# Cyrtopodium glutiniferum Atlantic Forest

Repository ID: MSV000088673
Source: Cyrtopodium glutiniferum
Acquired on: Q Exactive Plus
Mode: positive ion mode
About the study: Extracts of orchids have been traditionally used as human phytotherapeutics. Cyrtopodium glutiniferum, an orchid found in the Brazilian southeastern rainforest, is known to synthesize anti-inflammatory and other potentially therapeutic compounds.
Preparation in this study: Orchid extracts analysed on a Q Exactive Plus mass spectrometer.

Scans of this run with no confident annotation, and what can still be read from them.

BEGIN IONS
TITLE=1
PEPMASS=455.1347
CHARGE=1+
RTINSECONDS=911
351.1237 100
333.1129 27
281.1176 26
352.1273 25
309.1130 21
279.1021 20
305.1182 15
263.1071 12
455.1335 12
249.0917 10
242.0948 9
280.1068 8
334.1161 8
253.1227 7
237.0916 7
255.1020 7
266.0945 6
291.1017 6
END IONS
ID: Ion formula probably C24H23O9+. (p = 0.77).
Assigned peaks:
  455.1335 C24H23O9+ precursor
  351.1237 C21H19O5+
  333.1129 C21H17O4+
  309.1130 C19H17O4+
  305.1182 C20H17O3+
  279.1021 C18H15O3+
  263.1071 C18H15O2+
  255.1020 C16H15O3+
  249.0917 C17H13O2+
  237.0916 C16H13O2+

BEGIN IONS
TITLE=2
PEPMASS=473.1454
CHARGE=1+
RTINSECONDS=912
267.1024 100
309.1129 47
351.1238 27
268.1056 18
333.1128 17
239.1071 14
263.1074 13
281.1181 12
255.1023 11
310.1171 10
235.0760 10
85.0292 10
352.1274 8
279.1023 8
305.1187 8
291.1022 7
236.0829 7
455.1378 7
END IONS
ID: Ion C24H25O10+, likely [M+H]+ of C24H24O10; structure open. (p = 0.77).
Assigned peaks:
  351.1238 C21H19O5+
  309.1129 C19H17O4+
  305.1187 C20H17O3+
  291.1022 C19H15O3+
  281.1181 C18H17O3+
  279.1023 C18H15O3+
  267.1024 C17H15O3+
  263.1074 C18H15O2+
  255.1023 C16H15O3+
  239.1071 C16H15O2+
  235.0760 C16H11O2+
  85.0292 C4H5O2+

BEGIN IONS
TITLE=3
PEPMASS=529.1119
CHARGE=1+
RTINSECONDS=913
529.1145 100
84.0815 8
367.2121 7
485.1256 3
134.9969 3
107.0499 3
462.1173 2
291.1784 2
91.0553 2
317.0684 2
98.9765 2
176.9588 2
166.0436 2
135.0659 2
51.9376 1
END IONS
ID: By mass alone: 135.0659 C5H11O4+, 107.0499 C7H7O+, 84.0815 C5H10N+. No formula scored well. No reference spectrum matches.
